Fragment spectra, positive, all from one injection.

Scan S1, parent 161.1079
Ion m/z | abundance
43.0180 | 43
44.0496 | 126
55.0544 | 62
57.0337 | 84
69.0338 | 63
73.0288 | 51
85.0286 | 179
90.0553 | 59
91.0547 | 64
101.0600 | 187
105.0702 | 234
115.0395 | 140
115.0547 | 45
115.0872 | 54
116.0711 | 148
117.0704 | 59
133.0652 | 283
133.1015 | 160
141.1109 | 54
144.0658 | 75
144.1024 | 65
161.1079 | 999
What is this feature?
Likely formula C10H12N2 ([M+H]+, ion C10H13N2+). Energy setting: 20.

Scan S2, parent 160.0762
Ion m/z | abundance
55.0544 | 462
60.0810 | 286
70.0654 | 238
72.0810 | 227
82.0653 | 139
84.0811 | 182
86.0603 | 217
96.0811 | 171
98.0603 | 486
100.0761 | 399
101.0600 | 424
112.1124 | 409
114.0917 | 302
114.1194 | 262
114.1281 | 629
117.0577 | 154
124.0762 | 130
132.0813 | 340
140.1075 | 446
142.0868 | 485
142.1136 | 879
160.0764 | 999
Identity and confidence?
Ion formula C10H10NO+; adduct and structure open. This scan alone may not settle the call. Energy setting: 50.

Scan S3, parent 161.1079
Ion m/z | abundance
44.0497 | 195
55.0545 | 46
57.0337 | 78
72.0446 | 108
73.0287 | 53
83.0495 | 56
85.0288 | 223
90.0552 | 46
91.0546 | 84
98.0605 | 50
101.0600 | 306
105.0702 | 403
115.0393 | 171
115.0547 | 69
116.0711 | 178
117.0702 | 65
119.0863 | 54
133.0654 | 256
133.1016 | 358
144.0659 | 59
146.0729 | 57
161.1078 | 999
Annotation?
Likely formula C10H12N2 ([M+H]+, ion C10H13N2+). Energy setting: 20.

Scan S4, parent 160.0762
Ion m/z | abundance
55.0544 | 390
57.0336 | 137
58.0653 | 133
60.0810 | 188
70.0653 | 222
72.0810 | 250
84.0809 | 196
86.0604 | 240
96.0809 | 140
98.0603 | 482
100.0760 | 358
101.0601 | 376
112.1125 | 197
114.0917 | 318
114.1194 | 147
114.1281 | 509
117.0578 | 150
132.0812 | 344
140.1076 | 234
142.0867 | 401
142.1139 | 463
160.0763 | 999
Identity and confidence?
Ion formula C10H10NO+; adduct and structure open. This scan alone may not settle the call. Energy setting: 50.

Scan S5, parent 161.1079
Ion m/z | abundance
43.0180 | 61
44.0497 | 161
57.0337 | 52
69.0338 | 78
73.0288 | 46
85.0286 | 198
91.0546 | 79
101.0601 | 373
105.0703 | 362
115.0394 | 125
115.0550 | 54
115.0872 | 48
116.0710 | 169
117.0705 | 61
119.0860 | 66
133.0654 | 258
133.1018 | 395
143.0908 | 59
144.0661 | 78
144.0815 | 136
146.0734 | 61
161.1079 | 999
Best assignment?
Likely formula C10H12N2 ([M+H]+, ion C10H13N2+). Energy setting: 20.

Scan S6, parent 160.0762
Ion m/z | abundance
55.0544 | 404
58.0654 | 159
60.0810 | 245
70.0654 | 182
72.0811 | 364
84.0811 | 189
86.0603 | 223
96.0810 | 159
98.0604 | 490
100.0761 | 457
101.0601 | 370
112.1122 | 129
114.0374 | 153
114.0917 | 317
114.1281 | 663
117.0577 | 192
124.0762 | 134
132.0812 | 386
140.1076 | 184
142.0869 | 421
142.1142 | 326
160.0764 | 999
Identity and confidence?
Likely formula C10H9NO ([M+H]+, ion C10H10NO+). Energy setting: 50.

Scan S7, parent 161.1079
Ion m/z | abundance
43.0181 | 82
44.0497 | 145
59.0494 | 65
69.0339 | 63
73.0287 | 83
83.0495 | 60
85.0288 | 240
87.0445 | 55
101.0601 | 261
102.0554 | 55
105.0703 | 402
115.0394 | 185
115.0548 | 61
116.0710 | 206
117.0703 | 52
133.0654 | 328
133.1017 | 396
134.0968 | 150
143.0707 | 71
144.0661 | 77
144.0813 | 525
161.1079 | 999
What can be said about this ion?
Likely formula C10H12N2 ([M+H]+, ion C10H13N2+). Energy setting: 20.

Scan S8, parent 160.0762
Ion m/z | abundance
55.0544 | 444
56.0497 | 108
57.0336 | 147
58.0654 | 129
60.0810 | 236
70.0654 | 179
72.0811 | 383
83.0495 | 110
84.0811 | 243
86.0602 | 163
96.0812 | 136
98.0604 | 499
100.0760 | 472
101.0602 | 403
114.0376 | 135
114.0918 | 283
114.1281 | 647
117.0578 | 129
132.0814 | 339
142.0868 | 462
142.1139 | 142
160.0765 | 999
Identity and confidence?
Likely formula C10H9NO ([M+H]+, ion C10H10NO+). Energy setting: 50.

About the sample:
MS platform: Thermo Orbitrap Exploris 480
Clinical group: healthy control
Extract: 50% methanol, C18 solid phase extraction
Material: feces
Sample: condition: Control; chromatography: Reversed phase; CORTECS UPLC T3 (50 x 2.1mm, 1.6um); sample source: Fecal sample
Data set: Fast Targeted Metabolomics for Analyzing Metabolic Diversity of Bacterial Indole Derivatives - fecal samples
